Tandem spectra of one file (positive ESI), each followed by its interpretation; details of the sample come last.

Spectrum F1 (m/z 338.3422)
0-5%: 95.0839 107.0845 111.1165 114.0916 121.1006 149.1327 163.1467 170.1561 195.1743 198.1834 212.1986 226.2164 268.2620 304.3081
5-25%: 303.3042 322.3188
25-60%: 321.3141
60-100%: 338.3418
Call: A weak lead: FA 22:1 amide, C22H43NO, [M+H]+. tR 673 s.
Assigned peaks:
  338.3418 = precursor
  321.3141 = C22H41O+ (NH3 lost)
  303.3042 = C22H39+ (H2O + NH3 lost)
  268.2620 = C17H34NO+ (C5H10 lost)
  226.2164 = C14H28NO+
  195.1743 = C13H23O+
  149.1327 = C11H17+
  121.1006 = C9H13+
  114.0916 = C6H12NO+
  111.1165 = C8H15+
  107.0845 = C8H11+

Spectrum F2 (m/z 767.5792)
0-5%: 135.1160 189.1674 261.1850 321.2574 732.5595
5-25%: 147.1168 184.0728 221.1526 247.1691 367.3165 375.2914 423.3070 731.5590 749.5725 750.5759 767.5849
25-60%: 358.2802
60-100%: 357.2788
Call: Tentatively CC(CCC(=O)OC1CCC2(C)C(CCC3C2CC(O)C2(C)C(C(C)CCC(=O)O)CCC32)C1)C1CCC2C3CCC4CC(O)CCC4(C)C3CC(O)C12C or a related isomer (C48H78O7, [M+H]+). Class: Steroids and steroid derivatives. tR 653 s.
Assigned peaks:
  767.5849 = precursor
  749.5725 = C48H77O6+ (H2O lost)
  731.5590 = C48H75O5+ (2 H2O lost)
  375.2914 = C24H39O3+
  357.2788 = C24H37O2+
  321.2574 = C24H33+
  261.1850 = C17H25O2+
  247.1691 = C16H23O2+
  221.1526 = C14H21O2+
  147.1168 = C11H15+
  135.1160 = C10H15+
Candidates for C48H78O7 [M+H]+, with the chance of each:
  0.12 CC(CCC(=O)OC1CCC2(C)C(C1)CC(O)C1C2CCC2(C)C(C(C)CCC(=O)O)CCC12)C1CCC2C3C(O)CC4CC(O)CCC4(C)C3CCC12C
  0.08 CC(CCC(=O)OC1CCC2(C)C(CCC3C2CC(O)C2(C)C(C(C)CCC(=O)O)CCC32)C1)C1CCC2C3CCC4CC(O)CCC4(C)C3CC(O)C12C
  0.03 CC(CCC(=O)O)C1CCC2C3C(O)CC4CC(OC(=O)CCC(C)C5CCC6C7CCC8CC(O)CCC8(C)C7CC(O)C56C)CCC4(C)C3CCC12C
  0.03 CC(CCC(=O)OC1CCC2(C)C(C1)CC(O)C1C2CCC2(C)C(C(C)CCC(=O)O)CCC12)C1CCC2C3CC(O)C4CC(O)CCC4(C)C3CCC12C
  0.03 CC(CCC(=O)OC1CC2CC(O)CCC2(C)C2CCC3(C)C(C(C)CCC(=O)O)CCC3C12)C1CCC2C3C(O)CC4CC(O)CCC4(C)C3CCC12C
  0.71 other

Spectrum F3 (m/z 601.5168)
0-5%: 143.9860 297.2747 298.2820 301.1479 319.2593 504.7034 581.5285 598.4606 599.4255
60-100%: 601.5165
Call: Best ion formula, uncertain: C37H70NaO4+. Another ion of the same compound would help confirm this. tR 659 s.

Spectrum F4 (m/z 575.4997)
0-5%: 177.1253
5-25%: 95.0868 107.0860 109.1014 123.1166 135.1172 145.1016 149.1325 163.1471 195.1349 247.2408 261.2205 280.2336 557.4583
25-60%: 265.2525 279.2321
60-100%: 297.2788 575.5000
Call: C35H68NaO4+; most likely C35H68O4 as [M+Na]+. No structure assigned. Class: Fatty Acyls. A better scan would help confirm this. tR 673 s.
Assigned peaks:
  575.5000 = precursor
  297.2788 = C19H37O2+
  279.2321 = C18H31O2+
  265.2525 = C18H33O+
  195.1349 = C10H20NaO2+
  177.1253 = C10H18NaO+
  163.1471 = C12H19+
  149.1325 = C11H17+
  145.1016 = C11H13+
  135.1172 = C10H15+
  123.1166 = C9H15+
  109.1014 = C8H13+
  107.0860 = C8H11+
Candidates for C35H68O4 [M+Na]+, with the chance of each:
  0.05 3-hexadecanoyloxypropyl hexadecanoate, CCCCCCCCCCCCCCCC(=O)OCCCOC(=O)CCCCCCCCCCCCCCC
  0.03 2-hexadecanoyloxypropyl hexadecanoate, CCCCCCCCCCCCCCCC(=O)OCC(C)OC(=O)CCCCCCCCCCCCCCC
  0.03 methyl 18-hexadecanoyloxyoctadecanoate, CCCCCCCCCCCCCCCC(=O)OCCCCCCCCCCCCCCCCCC(=O)OC
  0.89 other

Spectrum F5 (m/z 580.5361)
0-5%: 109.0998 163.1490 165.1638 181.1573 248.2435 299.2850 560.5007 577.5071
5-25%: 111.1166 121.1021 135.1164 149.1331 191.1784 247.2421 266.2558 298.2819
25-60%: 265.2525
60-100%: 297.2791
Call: Low-mass fragments fit 149.1331 C11H17+, 135.1164 C10H15+, 121.1021 C9H13+, 111.1166 C8H15+. tR 658 s.

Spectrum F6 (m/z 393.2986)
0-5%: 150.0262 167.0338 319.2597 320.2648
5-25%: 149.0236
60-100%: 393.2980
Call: Best ion formula, uncertain: C22H42NaO4+. A better scan would help confirm this. tR 670 s.

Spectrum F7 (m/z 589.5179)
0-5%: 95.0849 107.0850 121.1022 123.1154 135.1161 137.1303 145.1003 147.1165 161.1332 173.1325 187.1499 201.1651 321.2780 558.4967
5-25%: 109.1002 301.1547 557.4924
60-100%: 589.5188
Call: Best ion formula, uncertain: C38H69O4+. tR 655 s.
Assigned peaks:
  589.5188 = precursor
  557.4924 = C37H65O3+ (CH4O lost)
  321.2780 = C21H37O2+
  201.1651 = C15H21+
  173.1325 = C13H17+
  161.1332 = C12H17+
  147.1165 = C11H15+
  145.1003 = C11H13+
  135.1161 = C10H15+
  121.1022 = C9H13+
  109.1002 = C8H13+
  107.0850 = C8H11+
  95.0849 = C7H11+

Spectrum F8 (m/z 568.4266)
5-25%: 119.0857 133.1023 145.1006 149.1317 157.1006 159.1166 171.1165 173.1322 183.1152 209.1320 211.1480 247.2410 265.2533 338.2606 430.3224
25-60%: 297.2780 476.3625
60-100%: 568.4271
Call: Low-mass fragments fit 173.1322 C13H17+, 171.1165 C13H15+, 159.1166 C12H15+, 157.1006 C12H13+, 149.1317 C11H17+, 145.1006 C11H13+, 119.0857 C9H11+. tR 665 s.

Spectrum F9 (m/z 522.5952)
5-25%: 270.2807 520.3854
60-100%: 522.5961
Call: Best ion formula, uncertain: C36H76N+. A better scan would help confirm this. tR 662 s.

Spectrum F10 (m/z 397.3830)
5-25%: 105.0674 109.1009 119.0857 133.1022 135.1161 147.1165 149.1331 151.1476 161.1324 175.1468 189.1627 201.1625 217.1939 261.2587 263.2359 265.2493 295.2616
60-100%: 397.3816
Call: Best ion formula, uncertain: C29H49+. tR 656 s.
Assigned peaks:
  397.3816 = precursor
  261.2587 = C19H33+
  217.1939 = C16H25+
  201.1625 = C15H21+
  189.1627 = C14H21+
  161.1324 = C12H17+
  151.1476 = C11H19+
  149.1331 = C11H17+
  147.1165 = C11H15+
  135.1161 = C10H15+
  133.1022 = C10H13+
  119.0857 = C9H11+
  109.1009 = C8H13+
Candidates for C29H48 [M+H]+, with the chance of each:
  0.15 CCC(CCC(C)C1CCC2C3CC=C4CC=CCC4(C)C3CCC12C)C(C)C
  0.07 CCC(CCC(C)C1CCC2C3C=CC4=CCCCC4(C)C3CCC12C)C(C)C
  0.07 CC1CCC2(C)C(=CCC3C2CCC2(C)C(C(C)C=CC(C)C(C)C)CCC32)C1
  0.04 CCC(CCC(C)C1CCC2C3CC=C4C=CCCC4(C)C3CCC12C)C(C)C
  0.67 other

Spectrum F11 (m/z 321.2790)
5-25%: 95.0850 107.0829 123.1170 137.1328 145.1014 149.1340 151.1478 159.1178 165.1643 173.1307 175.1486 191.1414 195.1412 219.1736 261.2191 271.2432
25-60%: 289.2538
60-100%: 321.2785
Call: C21H37O2+; most likely C21H36O2 as [M+H]+. No structure assigned. Class: Fatty Acyls. tR 665 s.
Assigned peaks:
  321.2785 = precursor
  289.2538 = C20H33O+ (CH4O lost)
  271.2432 = C20H31+ (CH6O2 lost)
  219.1736 = C15H23O+
  175.1486 = C13H19+
  165.1643 = C12H21+
  159.1178 = C12H15+
  151.1478 = C11H19+
  145.1014 = C11H13+
  137.1328 = C10H17+
  123.1170 = C9H15+
  95.0850 = C7H11+

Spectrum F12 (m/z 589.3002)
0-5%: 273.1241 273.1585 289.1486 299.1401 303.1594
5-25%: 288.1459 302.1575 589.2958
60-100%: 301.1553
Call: Tentatively CCC1=C(C)C(=O)NC1=Cc1[nH]c(Cc2[nH]c(CC3=NC(=O)C(C)=C3CC)c(CCC(=O)O)c2C)c(C)c1CCC(=O)O or a related isomer (C33H40N4O6, [M+H]+). Class: Tetrapyrroles and derivatives. tR 660 s.
Assigned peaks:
  589.2958 = precursor
  301.1553 = C17H21N2O3+
  299.1401 = C17H19N2O3+
  288.1459 = C13H22NO6+
  273.1585 = C16H21N2O2+
Candidates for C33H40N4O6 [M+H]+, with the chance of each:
  0.25 CCC1=C(C)C(=Cc2[nH]c(Cc3[nH]c(C=C4NC(=O)C(CC)=C4C)c(C)c3CCC(=O)O)c(CCC(=O)O)c2C)NC1=O
  0.20 CCC1=C(C)C(=Cc2[nH]c(Cc3[nH]c(C=C4NC(=O)C(C)=C4CC)c(C)c3CCC(=O)O)c(CCC(=O)O)c2C)NC1=O
  0.06 CCC1=C(C)C(=O)N=C1Cc1[nH]c(Cc2[nH]c(CC3=NC(=O)C(C)=C3CC)c(C)c2CCC(=O)O)c(CCC(=O)O)c1C
  0.04 CCC1=C(C)C(=O)NC1=Cc1[nH]c(Cc2[nH]c(CC3=NC(=O)C(C)=C3CC)c(CCC(=O)O)c2C)c(C)c1CCC(=O)O
  0.45 other

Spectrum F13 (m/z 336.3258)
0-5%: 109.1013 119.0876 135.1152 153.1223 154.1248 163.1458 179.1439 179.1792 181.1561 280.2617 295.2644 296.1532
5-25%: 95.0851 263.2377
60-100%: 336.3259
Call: Best ion formula, uncertain: C22H42NO+. tR 654 s.
Assigned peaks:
  336.3259 = precursor
  280.2617 = C18H34NO+ (C4H8 lost)
  263.2377 = C18H31O+ (C4H11N lost)
  179.1792 = C13H23+
  179.1439 = C12H19O+
  109.1013 = C8H13+
  95.0851 = C7H11+

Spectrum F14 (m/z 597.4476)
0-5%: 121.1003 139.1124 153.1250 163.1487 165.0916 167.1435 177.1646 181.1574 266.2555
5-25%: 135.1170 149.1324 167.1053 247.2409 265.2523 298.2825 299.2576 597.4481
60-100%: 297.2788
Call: Best ion formula, uncertain: C36H62NaO5+. Another ion of the same compound would help confirm this. tR 673 s.
Assigned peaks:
  597.4481 = precursor
  299.2576 = C18H35O3+
  297.2788 = C19H37O2+
  265.2523 = C18H33O+
  167.1053 = C8H16NaO2+
  163.1487 = C12H19+
  149.1324 = C11H17+
  135.1170 = C10H15+

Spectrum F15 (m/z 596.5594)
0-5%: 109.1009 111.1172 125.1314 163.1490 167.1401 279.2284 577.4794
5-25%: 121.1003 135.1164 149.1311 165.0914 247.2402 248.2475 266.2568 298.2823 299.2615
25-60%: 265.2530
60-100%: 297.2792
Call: C37H74NO4+; most likely C37H70O4 as [M+NH4]+. No structure assigned. tR 675 s.
Assigned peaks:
  297.2792 = C19H37O2+
  265.2530 = C18H33O+
  165.0914 = C10H13O2+
  163.1490 = C12H19+
  135.1164 = C10H15+
  121.1003 = C9H13+
  109.1009 = C8H13+

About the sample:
Species: Homo sapiens
Instrument: maXis
Study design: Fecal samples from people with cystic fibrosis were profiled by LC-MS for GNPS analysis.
Clinical group: cystic fibrosis
Material: feces
Data set: CF Fecal study
